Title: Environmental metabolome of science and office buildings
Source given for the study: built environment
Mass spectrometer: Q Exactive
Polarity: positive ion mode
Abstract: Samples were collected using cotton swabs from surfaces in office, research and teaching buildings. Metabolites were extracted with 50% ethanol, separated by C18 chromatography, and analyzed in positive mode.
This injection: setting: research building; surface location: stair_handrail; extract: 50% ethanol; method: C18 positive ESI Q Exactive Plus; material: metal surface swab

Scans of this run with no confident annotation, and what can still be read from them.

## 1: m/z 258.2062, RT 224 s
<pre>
	(155.1428, 1.000) C10H19O+
	(203.1274, 0.281)
	(139.1116, 0.258) C9H15O+
	(121.1010, 0.167) C9H13+
	(81.0698, 0.105) C6H9+
	(95.0854, 0.083) C7H11+
	(69.0699, 0.071) C5H9+
	(71.0491, 0.069) C4H7O+
	(97.1010, 0.054) C7H13+
	(258.2059, 0.053) C14H28NO3+ precursor
	(156.1462, 0.053)
	(93.0698, 0.052) C7H9+
	(104.0705, 0.050) C4H10NO2+
	(57.0337, 0.044) C3H5O+
</pre>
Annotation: Tentative composition C14H28NO3+. Confidence 0.77.

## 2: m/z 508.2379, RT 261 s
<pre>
	(359.1694, 1.000) C17H27O8+
	(213.1117, 0.702) C11H17O4+
	(345.1541, 0.374) C16H25O8+
	(175.0964, 0.346) C8H15O4+
	(231.1223, 0.330) C11H19O5+
	(83.0854, 0.196) C6H11+
	(111.0439, 0.191) C6H7O2+
	(203.0910, 0.189) C9H15O5+
	(185.0806, 0.183) C9H13O4+
	(111.0802, 0.165) C7H11O+
	(317.1227, 0.155) C14H21O8+
	(129.0545, 0.153) C6H9O3+
	(89.0596, 0.127) C4H9O2+
	(373.1843, 0.124) C18H29O8+
	(157.0859, 0.122) C8H13O3+
	(360.1733, 0.118)
	(101.0596, 0.116) C5H9O2+
	(341.1584, 0.112) C17H25O7+
	(227.1270, 0.106) C12H19O4+
	(125.0958, 0.102) C8H13O+
	(87.0440, 0.095) C4H7O2+
	(133.0858, 0.093) C6H13O3+
	(143.0700, 0.087) C7H11O3+
	(115.0386, 0.081) C5H7O3+
	(147.0650, 0.070) C6H11O4+
	(189.0752, 0.069) C8H13O5+
	(139.0750, 0.066) C8H11O2+
	(189.1117, 0.064) C9H17O4+
	(245.1375, 0.063) C12H21O5+
	(199.0962, 0.062) C10H15O4+
	(137.0599, 0.060) C8H9O2+
	(165.0904, 0.059) C10H13O2+
	(123.0801, 0.058) C8H11O+
	(107.0856, 0.058) C8H11+
	(69.0697, 0.055) C5H9+
	(214.1158, 0.055)
</pre>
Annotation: Ion C22H38NO12+, likely [M+NH4]+ of C22H34O12; structure open. A better scan would help confirm this. Confidence 0.76.

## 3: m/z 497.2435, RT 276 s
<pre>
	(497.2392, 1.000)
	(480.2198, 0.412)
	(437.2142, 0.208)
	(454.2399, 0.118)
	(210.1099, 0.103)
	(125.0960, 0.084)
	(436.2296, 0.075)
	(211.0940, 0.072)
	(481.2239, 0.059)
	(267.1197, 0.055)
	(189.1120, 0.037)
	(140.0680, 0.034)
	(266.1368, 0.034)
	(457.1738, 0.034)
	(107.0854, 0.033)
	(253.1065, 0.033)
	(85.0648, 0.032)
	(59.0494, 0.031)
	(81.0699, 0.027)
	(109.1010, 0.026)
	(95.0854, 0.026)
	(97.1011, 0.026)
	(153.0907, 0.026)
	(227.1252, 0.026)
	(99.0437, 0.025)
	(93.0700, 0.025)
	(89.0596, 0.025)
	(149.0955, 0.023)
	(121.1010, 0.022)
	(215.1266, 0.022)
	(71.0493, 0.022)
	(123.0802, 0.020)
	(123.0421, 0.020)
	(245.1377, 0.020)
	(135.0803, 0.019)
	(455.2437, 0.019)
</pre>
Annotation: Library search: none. No formula scored well. Low-mass fragments fit 149.0955 C10H13O+, 125.0960 C8H13O+, 121.1010 C9H13+, 109.1010 C8H13+, 107.0854 C8H11+, 99.0437 C5H7O2+, 97.1011 C7H13+, 95.0854 C7H11+, 93.0700 C7H9+, 89.0596 C4H9O2+, 85.0648 C5H9O+, 81.0699 C6H9+, 71.0493 C4H7O+, 59.0494 C3H7O+.

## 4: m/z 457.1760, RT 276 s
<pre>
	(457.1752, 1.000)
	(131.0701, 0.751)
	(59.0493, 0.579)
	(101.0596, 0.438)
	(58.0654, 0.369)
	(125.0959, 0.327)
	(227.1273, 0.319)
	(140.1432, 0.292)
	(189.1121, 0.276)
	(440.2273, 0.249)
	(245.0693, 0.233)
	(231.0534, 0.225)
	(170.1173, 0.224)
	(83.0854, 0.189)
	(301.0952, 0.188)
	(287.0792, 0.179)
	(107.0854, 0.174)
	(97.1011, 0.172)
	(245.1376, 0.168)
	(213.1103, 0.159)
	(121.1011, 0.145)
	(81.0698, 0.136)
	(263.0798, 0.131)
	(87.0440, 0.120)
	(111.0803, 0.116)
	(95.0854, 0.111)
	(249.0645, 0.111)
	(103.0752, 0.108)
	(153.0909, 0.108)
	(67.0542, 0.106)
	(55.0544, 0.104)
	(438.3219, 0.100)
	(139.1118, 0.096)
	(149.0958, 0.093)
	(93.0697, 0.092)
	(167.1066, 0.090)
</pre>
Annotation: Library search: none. Candidate ion formulas, none certain: C24H26FN2O6+, score 0.32; C17H34N2O8PS+, score 0.10. Low-mass fragments fit 170.1173 C9H16NO2+, 167.1066 C10H15O2+, 153.0909 C9H13O2+, 149.0958 C10H13O+, 140.1432 C9H18N+, 139.1118 C9H15O+, 131.0701 C6H11O3+, 125.0959 C8H13O+, 121.1011 C9H13+, 111.0803 C7H11O+, 107.0854 C8H11+, 103.0752 C5H11O2+, 101.0596 C5H9O2+, 97.1011 C7H13+, 95.0854 C7H11+, 93.0697 C7H9+, 87.0440 C4H7O2+, 83.0854 C6H11+, 81.0698 C6H9+, 67.0542 C5H7+, 59.0493 C3H7O+, 58.0654 C3H8N+, 55.0544 C4H7+.

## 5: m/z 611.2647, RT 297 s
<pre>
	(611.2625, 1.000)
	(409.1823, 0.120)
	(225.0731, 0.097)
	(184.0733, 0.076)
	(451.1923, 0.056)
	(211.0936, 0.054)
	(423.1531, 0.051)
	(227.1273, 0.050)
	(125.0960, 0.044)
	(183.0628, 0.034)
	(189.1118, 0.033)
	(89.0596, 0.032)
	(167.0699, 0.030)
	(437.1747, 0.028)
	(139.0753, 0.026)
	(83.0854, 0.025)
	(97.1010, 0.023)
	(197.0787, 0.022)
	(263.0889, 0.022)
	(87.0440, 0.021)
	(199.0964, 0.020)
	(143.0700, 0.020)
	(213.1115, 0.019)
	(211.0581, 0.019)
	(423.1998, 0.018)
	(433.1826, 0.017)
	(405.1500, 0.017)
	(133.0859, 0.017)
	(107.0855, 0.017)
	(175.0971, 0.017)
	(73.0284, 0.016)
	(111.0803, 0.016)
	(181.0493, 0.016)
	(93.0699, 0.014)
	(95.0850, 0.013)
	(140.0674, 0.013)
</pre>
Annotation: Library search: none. No formula scored well. Low-mass fragments fit 143.0700 C7H11O3+, 139.0753 C8H11O2+, 133.0859 C6H13O3+, 125.0960 C8H13O+, 111.0803 C7H11O+, 107.0855 C8H11+, 97.1010 C7H13+, 95.0850 C7H11+, 93.0699 C7H9+, 89.0596 C4H9O2+, 87.0440 C4H7O2+, 83.0854 C6H11+, 73.0284 C3H5O2+.

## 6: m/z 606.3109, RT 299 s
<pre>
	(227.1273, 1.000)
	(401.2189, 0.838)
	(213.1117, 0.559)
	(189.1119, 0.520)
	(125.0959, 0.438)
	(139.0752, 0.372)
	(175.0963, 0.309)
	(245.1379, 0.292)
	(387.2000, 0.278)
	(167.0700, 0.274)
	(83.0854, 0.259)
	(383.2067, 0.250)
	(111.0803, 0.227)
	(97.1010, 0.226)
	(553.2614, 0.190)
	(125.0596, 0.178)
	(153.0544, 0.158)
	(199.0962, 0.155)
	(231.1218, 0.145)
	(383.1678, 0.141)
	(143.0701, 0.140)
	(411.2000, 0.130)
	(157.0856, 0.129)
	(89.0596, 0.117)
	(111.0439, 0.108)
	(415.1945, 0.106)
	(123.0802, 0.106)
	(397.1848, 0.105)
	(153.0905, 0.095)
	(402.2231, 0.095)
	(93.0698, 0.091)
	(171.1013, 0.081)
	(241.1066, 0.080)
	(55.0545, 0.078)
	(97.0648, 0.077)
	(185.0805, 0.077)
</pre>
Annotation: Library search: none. No formula scored well. Low-mass fragments fit 171.1013 C9H15O3+, 157.0856 C8H13O3+, 153.0544 C8H9O3+, 143.0701 C7H11O3+, 139.0752 C8H11O2+, 125.0959 C8H13O+, 125.0596 C7H9O2+, 123.0802 C8H11O+, 111.0803 C7H11O+, 111.0439 C6H7O2+, 97.1010 C7H13+, 97.0648 C6H9O+, 93.0698 C7H9+, 89.0596 C4H9O2+, 83.0854 C6H11+, 55.0545 C4H7+.

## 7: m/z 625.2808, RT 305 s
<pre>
	(625.2802, 1.000) C29H46NaO13+ precursor
	(423.1980, 0.201) C20H32NaO8+
	(225.0730, 0.148) C9H14NaO5+
	(451.1923, 0.087) C21H32NaO9+
	(437.1759, 0.083)
	(211.0934, 0.068) C9H16NaO4+
	(227.1272, 0.067) C12H19O4+
	(197.0782, 0.067) C8H14NaO4+
	(213.1117, 0.050) C11H17O4+
	(125.0959, 0.047) C8H13O+
	(608.2647, 0.046)
	(189.1118, 0.040) C9H17O4+
	(83.0854, 0.034) C6H11+
	(97.1010, 0.033) C7H13+
	(139.0752, 0.029) C8H11O2+
	(175.0966, 0.027) C8H15O4+
	(263.0887, 0.025) C12H16NaO5+
	(167.0700, 0.024) C9H11O3+
	(111.0804, 0.024) C7H11O+
	(424.2010, 0.018)
	(565.2595, 0.016) C27H42NaO11+ loss of C2H4O2
	(210.1098, 0.015)
	(107.0853, 0.014) C8H11+
	(582.2859, 0.014)
	(241.1061, 0.014) C12H17O5+
	(157.0859, 0.013) C8H13O3+
	(564.2772, 0.012)
	(207.0622, 0.012) C9H12NaO4+
	(153.0908, 0.011) C9H13O2+
	(452.1999, 0.011)
	(55.0544, 0.010) C4H7+
	(171.1014, 0.010) C9H15O3+
	(93.0698, 0.010) C7H9+
	(67.0541, 0.010) C5H7+
	(81.0698, 0.009) C6H9+
	(95.0853, 0.009) C7H11+
</pre>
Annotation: Ion C29H46NaO13+, likely [M+Na]+ of C29H46O13; structure open. Another ion of the same compound would help confirm this. Confidence 0.76.

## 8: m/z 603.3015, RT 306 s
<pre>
	(227.1274, 1.000) C12H19O4+
	(213.1111, 0.535) C11H17O4+
	(401.2165, 0.477) C20H33O8+
	(189.1119, 0.471) C9H17O4+
	(125.0959, 0.436) C8H13O+
	(139.0752, 0.401) C8H11O2+
	(167.0700, 0.372) C9H11O3+
	(170.1173, 0.309)
	(175.0963, 0.304) C8H15O4+
	(83.0854, 0.264) C6H11+
	(97.1010, 0.251) C7H13+
	(383.2057, 0.226) C20H31O7+
	(245.1377, 0.215) C12H21O5+
	(185.0806, 0.179) C9H13O4+
	(111.0803, 0.177) C7H11O+
	(415.1981, 0.154)
	(153.0907, 0.133) C9H13O2+
	(411.2004, 0.128) C21H31O8+
	(157.0856, 0.123) C8H13O3+
	(101.0595, 0.123) C5H9O2+
	(231.1206, 0.119)
	(567.2808, 0.113) C29H43O11+ loss of 2 H2O
	(107.0854, 0.095) C8H11+
	(125.0597, 0.093) C7H9O2+
	(398.1797, 0.092)
	(228.1306, 0.089)
	(55.0544, 0.088) C4H7+
	(439.2433, 0.087)
	(429.2108, 0.087) C21H33O9+
	(397.1782, 0.086)
	(135.0802, 0.085) C9H11O+
	(457.2517, 0.084)
	(67.0542, 0.070) C5H7+
	(171.1012, 0.068) C9H15O3+
	(111.0440, 0.067) C6H7O2+
	(89.0595, 0.067) C4H9O2+
</pre>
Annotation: Ion C29H47O13+, likely [M+H]+ of C29H46O13; structure open. Confidence 0.85.

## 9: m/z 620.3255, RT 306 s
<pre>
	(401.2165, 1.000) C20H33O8+
	(227.1275, 0.927) C12H19O4+
	(213.1118, 0.797) C11H17O4+
	(139.0752, 0.737) C8H11O2+
	(167.0701, 0.644) C9H11O3+
	(189.1119, 0.423) C9H17O4+
	(383.2061, 0.378) C20H31O7+
	(125.0959, 0.347) C8H13O+
	(175.0963, 0.333) C8H15O4+
	(567.2781, 0.331) C29H43O11+ loss of 2 H2O + NH3
	(411.2004, 0.287) C21H31O8+
	(83.0854, 0.266) C6H11+
	(397.1841, 0.253) C20H29O8+
	(111.0804, 0.236) C7H11O+
	(245.1379, 0.219) C12H21O5+
	(97.1011, 0.204) C7H13+
	(429.2108, 0.173) C21H33O9+
	(231.1219, 0.160) C11H19O5+
	(415.1928, 0.143)
	(157.0859, 0.134) C8H13O3+
	(185.0807, 0.117) C9H13O4+
	(549.2689, 0.103) C29H41O10+ loss of H9NO3
	(402.2189, 0.102)
	(241.1060, 0.101) C12H17O5+
	(153.0905, 0.097) C9H13O2+
	(228.1312, 0.088)
	(93.0699, 0.083) C7H9+
	(107.0854, 0.077) C8H11+
	(55.0544, 0.073) C4H7+
	(125.0595, 0.070) C7H9O2+
	(171.1012, 0.070) C9H15O3+
	(585.2880, 0.067) C29H45O12+ loss of H2O + NH3
	(568.2828, 0.065)
	(121.0646, 0.053) C8H9O+
	(135.0804, 0.051) C9H11O+
	(143.1063, 0.048) C8H15O2+
</pre>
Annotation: Tentative composition C29H50NO13+.

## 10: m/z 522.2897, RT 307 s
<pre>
	(227.1274, 1.000) C12H19O4+
	(189.1119, 0.977) C9H17O4+
	(245.1379, 0.821) C12H21O5+
	(125.0960, 0.537) C8H13O+
	(317.1591, 0.398) C15H25O7+
	(487.2529, 0.308) C24H39O10+ loss of H2O + NH3
	(397.2215, 0.237) C21H33O7+
	(97.1012, 0.222) C7H13+
	(171.1012, 0.176) C9H15O3+
	(107.0854, 0.150) C8H11+
	(83.0854, 0.126) C6H11+
	(299.1491, 0.116) C15H23O6+
	(81.0698, 0.103) C6H9+
	(228.1310, 0.091)
	(153.0907, 0.089) C9H13O2+
	(95.0855, 0.080) C7H11+
	(55.0544, 0.078) C4H7+
	(415.2333, 0.078) C21H35O8+
	(93.0697, 0.076) C7H9+
	(143.1069, 0.074) C8H15O2+
	(109.1015, 0.074) C8H13+
	(503.3351, 0.073)
	(135.0808, 0.072) C9H11O+
	(67.0543, 0.067) C5H7+
	(121.1010, 0.067) C9H13+
	(69.0699, 0.065) C5H9+
	(111.0804, 0.065) C7H11O+
	(190.1153, 0.060)
	(119.0852, 0.058) C9H11+
	(123.0415, 0.057)
	(133.1013, 0.056) C10H13+
	(488.2561, 0.054)
	(155.1060, 0.051) C9H15O2+
	(469.2437, 0.049) C24H37O9+ loss of 2 H2O + NH3
	(163.1116, 0.049) C11H15O+
	(153.1273, 0.048) C10H17O+
</pre>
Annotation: Tentative composition C24H44NO11+.

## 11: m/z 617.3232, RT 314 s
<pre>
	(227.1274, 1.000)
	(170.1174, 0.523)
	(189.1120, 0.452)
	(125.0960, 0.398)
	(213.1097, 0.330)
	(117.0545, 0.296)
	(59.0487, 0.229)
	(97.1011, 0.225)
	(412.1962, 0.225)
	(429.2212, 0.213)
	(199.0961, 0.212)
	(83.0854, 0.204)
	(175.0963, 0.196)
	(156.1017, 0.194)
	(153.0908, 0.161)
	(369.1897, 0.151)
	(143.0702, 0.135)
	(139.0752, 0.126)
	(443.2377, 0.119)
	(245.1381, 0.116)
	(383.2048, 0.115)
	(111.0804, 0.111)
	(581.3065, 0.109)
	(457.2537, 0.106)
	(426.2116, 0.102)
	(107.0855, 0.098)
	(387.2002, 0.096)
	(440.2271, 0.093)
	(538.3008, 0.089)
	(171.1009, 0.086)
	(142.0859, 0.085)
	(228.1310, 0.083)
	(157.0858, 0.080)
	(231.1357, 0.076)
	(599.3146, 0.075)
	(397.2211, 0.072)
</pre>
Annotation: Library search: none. No formula scored well. Low-mass fragments fit 170.1174 C9H16NO2+, 157.0858 C8H13O3+, 156.1017 C8H14NO2+, 143.0702 C7H11O3+, 142.0859 C7H12NO2+, 139.0752 C8H11O2+, 125.0960 C8H13O+, 117.0545 C5H9O3+, 111.0804 C7H11O+, 107.0855 C8H11+, 97.1011 C7H13+, 83.0854 C6H11+, 59.0487 C3H7O+.

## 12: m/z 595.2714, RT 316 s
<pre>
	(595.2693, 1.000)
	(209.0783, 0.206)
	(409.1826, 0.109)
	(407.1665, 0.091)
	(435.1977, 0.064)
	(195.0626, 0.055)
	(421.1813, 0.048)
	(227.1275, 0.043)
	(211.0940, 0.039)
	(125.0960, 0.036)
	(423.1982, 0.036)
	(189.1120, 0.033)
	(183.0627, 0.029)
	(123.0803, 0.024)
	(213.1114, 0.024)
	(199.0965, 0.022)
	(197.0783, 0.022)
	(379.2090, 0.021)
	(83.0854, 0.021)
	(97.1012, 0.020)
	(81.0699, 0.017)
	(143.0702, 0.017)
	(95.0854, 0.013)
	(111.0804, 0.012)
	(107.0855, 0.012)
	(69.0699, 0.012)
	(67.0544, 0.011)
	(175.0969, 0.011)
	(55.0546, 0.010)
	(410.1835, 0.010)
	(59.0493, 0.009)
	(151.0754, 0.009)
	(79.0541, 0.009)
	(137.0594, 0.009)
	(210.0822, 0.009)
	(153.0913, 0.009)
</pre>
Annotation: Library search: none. Candidate ion formulas, none certain: C28H44NaO12+, score 0.36. Low-mass fragments fit 143.0702 C7H11O3+, 125.0960 C8H13O+, 123.0803 C8H11O+, 111.0804 C7H11O+, 107.0855 C8H11+, 97.1012 C7H13+, 95.0854 C7H11+, 83.0854 C6H11+, 81.0699 C6H9+, 69.0699 C5H9+, 67.0544 C5H7+.

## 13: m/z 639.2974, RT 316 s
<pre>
	(639.2970, 1.000) C30H48NaO13+ precursor
	(437.2141, 0.194) C21H34NaO8+
	(451.1926, 0.165) C21H32NaO9+
	(225.0731, 0.156) C9H14NaO5+
	(211.0939, 0.137) C9H16NaO4+
	(227.1275, 0.089) C12H19O4+
	(125.0960, 0.075) C8H13O+
	(189.1121, 0.058) C9H17O4+
	(97.1011, 0.047) C7H13+
	(622.2819, 0.024)
	(139.0752, 0.022) C8H11O2+
	(263.0888, 0.022) C12H16NaO5+
	(167.0699, 0.021) C9H11O3+
	(438.2161, 0.020)
	(452.1949, 0.018)
	(241.1063, 0.017) C12H17O5+
	(83.0854, 0.016) C6H11+
	(107.0854, 0.016) C8H11+
	(153.0907, 0.015) C9H13O2+
	(171.1016, 0.011) C9H15O3+
	(415.2329, 0.010) C21H35O8+
	(55.0545, 0.010) C4H7+
	(135.0805, 0.010) C9H11O+
	(207.0623, 0.010) C9H12NaO4+
	(579.2771, 0.009) C28H44NaO11+ loss of C2H4O2
	(228.1314, 0.009)
	(249.1097, 0.009) C12H18NaO4+
	(578.2907, 0.008)
	(596.3008, 0.008)
	(465.2058, 0.008)
</pre>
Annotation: Tentative composition C30H48NaO13+. Another ion of the same compound would help confirm this. Confidence 0.67.

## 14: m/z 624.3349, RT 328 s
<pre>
	(624.3340, 1.000) C30H51NNaO11+ precursor
	(210.1098, 0.334) C9H17NNaO3+
	(436.2307, 0.172) C21H35NNaO7+
	(437.2133, 0.124) C21H34NaO8+
	(227.1274, 0.113) C12H19O4+
	(211.0943, 0.101) C9H16NaO4+
	(125.0961, 0.066) C8H13O+
	(189.1119, 0.062) C9H17O4+
	(170.1171, 0.045) C9H16NO2+
	(97.1010, 0.041) C7H13+
	(107.0853, 0.030) C8H11+
	(83.0854, 0.027) C6H11+
	(135.0807, 0.023) C9H11O+
	(153.0909, 0.022) C9H13O2+
	(607.3063, 0.022) C30H48NaO11+ loss of NH3
	(81.0698, 0.018) C6H9+
	(213.1112, 0.016) C11H17O4+
	(211.1132, 0.016)
	(55.0544, 0.015) C4H7+
	(123.0802, 0.015) C8H11O+
	(67.0543, 0.014) C5H7+
</pre>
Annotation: Ion C30H51NNaO11+, likely [M+Na]+ of C30H51NO11; structure open. Confidence 0.80.

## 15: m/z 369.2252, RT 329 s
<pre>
	(369.2275, 1.000) C20H33O6+ precursor
	(189.1119, 0.470) C9H17O4+
	(125.0960, 0.416) C8H13O+
	(111.0439, 0.380) C6H7O2+
	(95.0854, 0.360) C7H11+
	(97.1011, 0.352) C7H13+
	(81.0698, 0.304) C6H9+
	(195.1741, 0.295) C13H23O+
	(129.0544, 0.287) C6H9O3+
	(107.0854, 0.280) C8H11+
	(101.0597, 0.267) C5H9O2+
	(109.1011, 0.229) C8H13+
	(83.0854, 0.215) C6H11+
	(67.0543, 0.203) C5H7+
	(55.0545, 0.184) C4H7+
	(223.1690, 0.183) C14H23O2+
	(121.1011, 0.178) C9H13+
	(153.0909, 0.177) C9H13O2+
	(93.0698, 0.173) C7H9+
	(69.0699, 0.161) C5H9+
	(167.1064, 0.159) C10H15O2+
	(147.0653, 0.156) C6H11O4+
	(351.2217, 0.140)
	(135.1166, 0.136) C10H15+
	(111.0803, 0.134) C7H11O+
	(167.0701, 0.124) C9H11O3+
	(83.0491, 0.120) C5H7O+
	(97.0646, 0.116) C6H9O+
	(139.0750, 0.115) C8H11O2+
	(128.0703, 0.107)
	(135.0799, 0.107) C9H11O+
	(123.1169, 0.090) C9H15+
	(71.0490, 0.087) C4H7O+
	(79.0541, 0.087) C6H7+
	(227.1267, 0.086) C12H19O4+
	(163.1476, 0.083) C12H19+
</pre>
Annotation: Tentative composition C20H33O6+. Another ion of the same compound would help confirm this. Confidence 0.71.

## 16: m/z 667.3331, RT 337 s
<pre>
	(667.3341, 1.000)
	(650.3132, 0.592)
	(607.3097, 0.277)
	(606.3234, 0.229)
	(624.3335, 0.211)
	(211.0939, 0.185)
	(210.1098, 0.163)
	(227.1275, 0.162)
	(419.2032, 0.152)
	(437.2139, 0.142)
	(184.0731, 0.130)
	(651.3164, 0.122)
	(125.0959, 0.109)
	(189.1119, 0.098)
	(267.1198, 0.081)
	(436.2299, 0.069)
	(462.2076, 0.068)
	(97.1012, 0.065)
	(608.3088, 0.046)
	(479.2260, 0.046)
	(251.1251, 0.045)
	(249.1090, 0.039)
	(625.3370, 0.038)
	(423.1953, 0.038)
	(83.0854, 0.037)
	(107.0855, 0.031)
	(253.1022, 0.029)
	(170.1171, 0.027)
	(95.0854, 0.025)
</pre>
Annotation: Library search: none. No formula scored well. Low-mass fragments fit 125.0959 C8H13O+, 107.0855 C8H11+, 97.1012 C7H13+, 83.0854 C6H11+.
